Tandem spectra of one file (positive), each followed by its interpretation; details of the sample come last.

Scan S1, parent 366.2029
86.0966	23	C5H12N+
113.0232	2
120.0810	23	C8H10N+
130.0656	100	C9H8N+
147.0483	4
155.1063	3
166.0873	37	C9H12NO2+
167.0911	3
173.1294	6	C8H17N2O2+
176.0726	65
201.1241	4	C9H17N2O3+
207.1137	10	C11H15N2O2+
235.1117	3
253.1207	21	C12H17N2O4+
Call: [M+H]+ of C18H27N3O5; a weak lead is Leu-Ser-Phe, CC(C)CC(N)C(=O)NC(CO)C(=O)NC(Cc1ccccc1)C(=O)O or something close to it. Class: Polypeptides. Estimated probability 0.51. Retention 2.9 min.
Possible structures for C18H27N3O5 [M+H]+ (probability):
  15% Leu-Ser-Phe, CC(C)CC(N)C(=O)NC(CO)C(=O)NC(Cc1ccccc1)C(=O)O
  7% Ile-Ser-Phe, CCC(C)C(N)C(=O)NC(CO)C(=O)NC(Cc1ccccc1)C(=O)O
  78% not listed

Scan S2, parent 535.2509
299.1530	2
322.2747	2
341.2089	4	C20H30NaO3+
357.2048	10	C20H30NaO4+
359.1124	4
359.2198	100	C20H32NaO4+
360.2237	25
361.2246	3
363.2515	3
475.1951	2
535.2537	9	C26H40NaO10+ (precursor)
Call: Likely formula C26H40O10 ([M+Na]+, ion C26H40NaO10+). Estimated probability 0.71. Retention 4.5 min.

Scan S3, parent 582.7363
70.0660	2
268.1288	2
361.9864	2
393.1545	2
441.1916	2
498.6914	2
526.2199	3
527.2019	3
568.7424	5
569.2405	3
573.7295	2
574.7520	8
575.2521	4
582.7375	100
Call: Small ions: 70.0660 C4H8N+. Often a marker: 70.0660 (proline immonium); isomers are possible. Formula: undetermined. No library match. Retention 2.8 min.

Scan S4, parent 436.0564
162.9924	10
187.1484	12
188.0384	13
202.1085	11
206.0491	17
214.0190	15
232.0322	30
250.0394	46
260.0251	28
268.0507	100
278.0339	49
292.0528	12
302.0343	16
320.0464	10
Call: Formula: undetermined. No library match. Retention 2.9 min.

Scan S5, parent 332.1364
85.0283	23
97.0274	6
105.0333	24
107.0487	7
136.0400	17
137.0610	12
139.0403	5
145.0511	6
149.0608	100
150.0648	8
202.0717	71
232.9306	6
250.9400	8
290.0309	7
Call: Small ions: 139.0403 C7H7O3+, 137.0610 C8H9O2+, 85.0283 C4H5O2+. Formula: undetermined. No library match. Retention 0.7 min.

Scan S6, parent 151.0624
82.0375	7
94.0393	7
105.0418	12
108.0419	14
109.0519	12	C4H5N4+
110.0352	100	C4H4N3O+
110.0589	7
112.0497	10
120.0425	7
122.0611	9
126.0549	18	C4H6N4O+•
136.0404	11
138.0345	6
151.0619	100	C6H7N4O+ (precursor)
Call: The ion is C6H7N4O+. A better scan would help confirm this. Estimated probability 0.97. Retention 0.5 min.

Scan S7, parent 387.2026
95.0847	7
105.0705	7	C8H9+
107.0864	5	C8H11+
119.0860	34	C9H11+
120.0874	5
123.1169	9	C9H15+
133.1017	100	C10H13+
134.1044	12
135.1178	42	C10H15+
162.1119	5
175.1488	81	C13H19+
176.1526	12
193.1596	9	C13H21O+
385.2515	11
Call: Likely formula C19H30O8 ([M+H]+, ion C19H31O8+). Estimated probability 0.81. Retention 3.3 min.

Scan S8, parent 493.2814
100.0748	5
119.0488	7
120.0574	5
155.1183	18	C8H15N2O+
214.1908	6
229.2028	14	C11H25N4O+
251.0716	20	C16H11O3+
252.0748	5
265.0865	54	C17H13O3+
266.0907	15
322.1429	5
464.2573	8	C27H34N3O4+
476.2547	8	C28H34N3O4+
493.2824	100	C28H37N4O4+ (precursor)
Call: [M+H]+ of C28H36N4O4; a weak lead is O=C1C2c3cc(ccc3OC2c2ccc(O)cc2)C2CC(O)=NCCCN1CCCCNCCCN2 or something close to it. Estimated probability 0.51. Retention 3.0 min.
Possible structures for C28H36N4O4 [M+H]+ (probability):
  35% O=C1C2c3cc(ccc3OC2c2ccc(O)cc2)C2CC(O)=NCCCN1CCCCNCCCN2
  12% O=C1CC2NCCCNCCCCN(CCCN1)C(=O)C=Cc1ccc(O)c(c1)Oc1ccc2cc1
  11% O=C1CC2NCCCNCCCCN(CCCN1)C(=O)C1c3c(cccc32)OC1c1ccc(O)cc1
  6% O=C1CC2NCCCCNCCCN(CCCN1)C(=O)C1c3cc2ccc3OC1c1ccc(O)cc1
  36% not listed

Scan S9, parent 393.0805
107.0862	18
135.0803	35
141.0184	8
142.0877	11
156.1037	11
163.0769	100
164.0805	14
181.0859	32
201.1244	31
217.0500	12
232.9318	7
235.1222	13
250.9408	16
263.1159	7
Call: Small ions: 142.0877 C7H12NO2+, 107.0862 C8H11+. Formula: undetermined. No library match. Retention 3.2 min.

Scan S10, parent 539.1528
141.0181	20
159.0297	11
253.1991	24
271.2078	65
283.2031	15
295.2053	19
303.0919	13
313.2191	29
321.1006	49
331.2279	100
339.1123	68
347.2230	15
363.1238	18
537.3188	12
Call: Formula: undetermined. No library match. Retention 3.9 min.

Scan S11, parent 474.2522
148.0437	35
165.0570	57
207.1033	66	C12H15O3+
223.0982	100	C12H15O4+
249.1128	46	C14H17O4+
265.1125	60
267.1247	44	C14H19O5+
275.2007	15	C18H27O2+
297.1665	35	C23H21+
301.2188	28	C20H29O2+
318.1208	30
327.1229	15	C19H19O5+
440.2484	16
458.2563	27
Call: Ion formula probably C26H36NO7+. Estimated probability 0.76. Retention 3.5 min.

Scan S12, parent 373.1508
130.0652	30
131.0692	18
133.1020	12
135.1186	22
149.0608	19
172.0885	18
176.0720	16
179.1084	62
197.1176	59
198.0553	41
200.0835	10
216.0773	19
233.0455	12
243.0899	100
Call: Ion formula probably C17H25O9+. The call may need more than this one scan. Much of the strong signal is not assigned to this ion. Retention 2.8 min.

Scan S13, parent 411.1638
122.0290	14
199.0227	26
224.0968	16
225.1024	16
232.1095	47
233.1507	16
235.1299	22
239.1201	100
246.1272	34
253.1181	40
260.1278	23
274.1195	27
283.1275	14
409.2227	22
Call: Ion formula probably C18H28NaO9+. This ion alone may not settle the call. Much of the strong signal is not assigned to this ion. Retention 3.7 min.

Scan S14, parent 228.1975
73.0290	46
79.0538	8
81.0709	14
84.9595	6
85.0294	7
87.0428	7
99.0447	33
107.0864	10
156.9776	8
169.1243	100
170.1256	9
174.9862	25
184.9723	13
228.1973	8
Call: Ion formula probably C13H26NO2+. The call may need more than this one scan. Much of the strong signal is not assigned to this ion. Retention 3.7 min.

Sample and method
Source: Homo sapiens
Instrument: impact
Material: Urine
Method: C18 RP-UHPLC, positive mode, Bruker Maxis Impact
Clinical group: type 1 diabetes
Data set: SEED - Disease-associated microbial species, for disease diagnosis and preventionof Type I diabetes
